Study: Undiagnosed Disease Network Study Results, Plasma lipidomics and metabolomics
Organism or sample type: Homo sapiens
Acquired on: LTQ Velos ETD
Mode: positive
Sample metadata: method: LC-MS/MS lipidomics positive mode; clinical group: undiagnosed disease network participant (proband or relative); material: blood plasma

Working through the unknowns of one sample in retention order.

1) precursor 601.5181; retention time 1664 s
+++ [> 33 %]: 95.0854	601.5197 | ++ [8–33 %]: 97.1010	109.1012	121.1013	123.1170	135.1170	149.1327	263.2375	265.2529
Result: Ion C39H69O4+, likely [M+H-H2O]+ of C39H70O5; structure open. Confidence 0.85.
Peaks: 601.5197: C39H69O4+ precursor | 265.2529: C18H33O+ | 263.2375: C18H31O+ | 149.1327: C11H17+ | 135.1170: C10H15+ | 123.1170: C9H15+ | 121.1013: C9H13+ | 109.1012: C8H13+ | 97.1010: C7H13+ | 95.0854: C7H11+

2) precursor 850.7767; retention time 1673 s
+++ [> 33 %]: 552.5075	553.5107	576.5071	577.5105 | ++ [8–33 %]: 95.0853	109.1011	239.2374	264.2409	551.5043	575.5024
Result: Composition C53H102NO6+; not identified further. The selected precursor is its M+2 isotope peak.

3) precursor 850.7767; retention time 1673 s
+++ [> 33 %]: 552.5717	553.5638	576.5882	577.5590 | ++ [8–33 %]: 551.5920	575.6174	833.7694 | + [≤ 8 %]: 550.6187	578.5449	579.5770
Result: Tentative composition C53H102NO6+. The selected precursor is its M+2 isotope peak.

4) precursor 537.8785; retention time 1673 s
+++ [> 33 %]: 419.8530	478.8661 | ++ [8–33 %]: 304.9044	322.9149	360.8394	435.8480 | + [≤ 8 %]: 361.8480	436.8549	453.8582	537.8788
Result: Reads as inorganic or metal-containing ion. Confidence 0.80.

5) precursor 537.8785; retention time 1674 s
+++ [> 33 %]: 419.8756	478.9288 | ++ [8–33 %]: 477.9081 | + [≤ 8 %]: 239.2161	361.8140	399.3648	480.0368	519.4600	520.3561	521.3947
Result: Reads as inorganic or metal-containing ion. This scan alone may not settle the call. Confidence 0.76.

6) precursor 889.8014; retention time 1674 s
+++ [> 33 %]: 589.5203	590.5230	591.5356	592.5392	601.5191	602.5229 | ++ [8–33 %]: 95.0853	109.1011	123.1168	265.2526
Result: Tentative composition C56H106NO6+. The selected precursor is its M+1 isotope peak.

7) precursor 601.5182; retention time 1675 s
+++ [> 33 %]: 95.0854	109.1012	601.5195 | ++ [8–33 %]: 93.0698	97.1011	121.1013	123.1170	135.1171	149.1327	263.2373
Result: Ion C39H69O4+, likely [M+H-H2O]+ of C39H70O5; structure open. Confidence 0.85.
Peaks: 601.5195: C39H69O4+ precursor | 263.2373: C18H31O+ | 149.1327: C11H17+ | 135.1171: C10H15+ | 123.1170: C9H15+ | 121.1013: C9H13+ | 109.1012: C8H13+ | 97.1011: C7H13+ | 95.0854: C7H11+ | 93.0698: C7H9+

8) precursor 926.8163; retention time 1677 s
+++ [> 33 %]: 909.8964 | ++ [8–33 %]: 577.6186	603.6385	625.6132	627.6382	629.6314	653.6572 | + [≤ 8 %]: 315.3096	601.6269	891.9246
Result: Tentative composition C59H108NO6+. Much of the strong signal is not assigned to this ion.

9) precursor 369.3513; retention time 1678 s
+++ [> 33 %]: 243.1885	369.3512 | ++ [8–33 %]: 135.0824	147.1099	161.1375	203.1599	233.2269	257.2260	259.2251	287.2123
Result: Tentative composition C27H45+. This scan alone may not settle the call. Much of the strong signal is not assigned to this ion.

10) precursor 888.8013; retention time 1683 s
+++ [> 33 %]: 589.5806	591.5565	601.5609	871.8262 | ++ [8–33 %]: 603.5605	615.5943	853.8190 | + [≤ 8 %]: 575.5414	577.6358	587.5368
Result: Tentative composition C56H106NO6+.

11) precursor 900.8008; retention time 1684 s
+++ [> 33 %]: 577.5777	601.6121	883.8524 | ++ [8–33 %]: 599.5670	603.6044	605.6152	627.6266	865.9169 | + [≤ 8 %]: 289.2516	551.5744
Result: Tentative composition C57H106NO6+.

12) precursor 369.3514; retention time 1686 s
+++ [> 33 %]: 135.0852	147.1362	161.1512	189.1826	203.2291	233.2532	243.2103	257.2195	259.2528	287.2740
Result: Tentative composition C27H45+. Much of the strong signal is not assigned to this ion.

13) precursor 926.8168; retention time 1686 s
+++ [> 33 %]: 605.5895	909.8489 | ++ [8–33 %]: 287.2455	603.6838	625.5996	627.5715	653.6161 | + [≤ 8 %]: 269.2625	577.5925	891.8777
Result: Composition C59H108NO6+; not identified further. Likely class: Glycerolipids. This scan alone may not settle the call. Confidence 0.93.
Peaks: 627.5715: C42H75O3+ | 577.5925: C39H77O2+

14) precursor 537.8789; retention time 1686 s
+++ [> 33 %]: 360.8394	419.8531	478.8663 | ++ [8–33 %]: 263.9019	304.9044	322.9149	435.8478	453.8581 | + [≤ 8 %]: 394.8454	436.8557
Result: Reads as inorganic or metal-containing ion. Confidence 0.80.

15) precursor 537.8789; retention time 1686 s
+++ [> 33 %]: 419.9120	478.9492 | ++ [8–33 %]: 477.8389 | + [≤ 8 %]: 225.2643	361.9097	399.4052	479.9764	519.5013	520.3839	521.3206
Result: Reads as inorganic or metal-containing ion. Confidence 0.65.

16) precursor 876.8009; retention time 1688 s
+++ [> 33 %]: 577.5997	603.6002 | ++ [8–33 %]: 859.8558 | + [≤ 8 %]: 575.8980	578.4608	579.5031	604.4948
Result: Composition C55H106NO6+; not identified further. This scan alone may not settle the call.

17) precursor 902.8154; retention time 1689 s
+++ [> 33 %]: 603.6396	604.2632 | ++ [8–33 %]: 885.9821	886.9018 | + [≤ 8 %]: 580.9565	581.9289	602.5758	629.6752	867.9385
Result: Composition C57H108NO6+; not identified further. This scan alone may not settle the call. Much of the strong signal is not assigned to this ion.

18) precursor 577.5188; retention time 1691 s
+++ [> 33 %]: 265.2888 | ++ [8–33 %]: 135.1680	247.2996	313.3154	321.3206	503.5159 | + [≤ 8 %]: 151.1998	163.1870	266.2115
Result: Tentative composition C37H69O4+. Confidence 0.70.
Peaks: 265.2888: C19H37+

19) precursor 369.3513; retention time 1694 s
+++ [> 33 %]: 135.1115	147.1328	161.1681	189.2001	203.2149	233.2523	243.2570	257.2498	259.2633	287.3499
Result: Composition C27H45+; not identified further. This scan alone may not settle the call. Much of the strong signal is not assigned to this ion.

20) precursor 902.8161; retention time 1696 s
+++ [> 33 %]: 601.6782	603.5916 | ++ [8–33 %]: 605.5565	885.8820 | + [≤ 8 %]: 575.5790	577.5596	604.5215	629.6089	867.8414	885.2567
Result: Tentative composition C57H108NO6+.

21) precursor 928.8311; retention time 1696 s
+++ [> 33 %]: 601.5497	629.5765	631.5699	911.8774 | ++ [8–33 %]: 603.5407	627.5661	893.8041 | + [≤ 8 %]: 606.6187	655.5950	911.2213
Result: Tentative composition C59H110NO6+.

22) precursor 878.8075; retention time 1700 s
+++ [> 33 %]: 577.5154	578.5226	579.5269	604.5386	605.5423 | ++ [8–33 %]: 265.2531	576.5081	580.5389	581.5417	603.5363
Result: Composition C55H106NO6+; not identified further. The selected precursor is its M+2 isotope peak.

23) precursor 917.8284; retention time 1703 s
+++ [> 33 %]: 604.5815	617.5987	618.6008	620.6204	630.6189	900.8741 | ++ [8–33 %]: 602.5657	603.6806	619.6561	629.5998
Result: Tentative composition C57H109N2O6+. This ion alone may not settle the call. Confidence 0.81.
Peaks: 630.6189: C42H80NO2+ | 629.5998: C41H77N2O2+ | 617.5987: C40H77N2O2+ | 603.6806: C43H87+ | 602.5657: C40H74O3+•

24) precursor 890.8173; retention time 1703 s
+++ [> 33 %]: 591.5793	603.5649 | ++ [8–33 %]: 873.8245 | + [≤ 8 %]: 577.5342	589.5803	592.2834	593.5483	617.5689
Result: Composition C56H108NO6+; not identified further. This scan alone may not settle the call.

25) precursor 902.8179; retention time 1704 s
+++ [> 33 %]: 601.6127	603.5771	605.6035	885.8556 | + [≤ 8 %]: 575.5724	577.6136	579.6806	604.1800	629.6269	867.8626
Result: Composition C57H108NO6+; not identified further. This scan alone may not settle the call.

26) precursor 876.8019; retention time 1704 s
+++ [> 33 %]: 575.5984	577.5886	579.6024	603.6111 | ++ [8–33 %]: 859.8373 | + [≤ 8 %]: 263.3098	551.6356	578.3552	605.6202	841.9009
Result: Tentative composition C55H106NO6+. This scan alone may not settle the call.

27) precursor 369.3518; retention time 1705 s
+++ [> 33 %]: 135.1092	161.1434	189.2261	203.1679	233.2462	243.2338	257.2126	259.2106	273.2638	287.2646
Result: Tentative composition C27H45+. This scan alone may not settle the call. Much of the strong signal is not assigned to this ion.

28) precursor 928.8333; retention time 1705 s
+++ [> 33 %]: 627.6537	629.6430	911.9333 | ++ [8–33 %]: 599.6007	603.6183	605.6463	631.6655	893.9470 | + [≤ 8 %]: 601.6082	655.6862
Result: Tentative composition C59H110NO6+.

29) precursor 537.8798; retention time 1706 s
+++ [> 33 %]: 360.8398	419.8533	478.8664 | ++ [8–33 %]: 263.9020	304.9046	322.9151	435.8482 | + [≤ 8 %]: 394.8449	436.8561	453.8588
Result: Reads as inorganic or metal-containing ion. Confidence 0.80.

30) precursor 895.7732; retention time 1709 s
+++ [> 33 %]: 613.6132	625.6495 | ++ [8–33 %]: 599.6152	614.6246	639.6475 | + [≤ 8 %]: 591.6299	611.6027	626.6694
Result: Ion C56H104NaO6+, likely [M+Na]+ of C56H104O6; structure open. Likely class: Glycerolipids. This scan alone may not settle the call. Confidence 0.92.
Peaks: 625.6495: C41H85O3+ | 613.6132: C39H81O4+ | 599.6152: C42H79O+
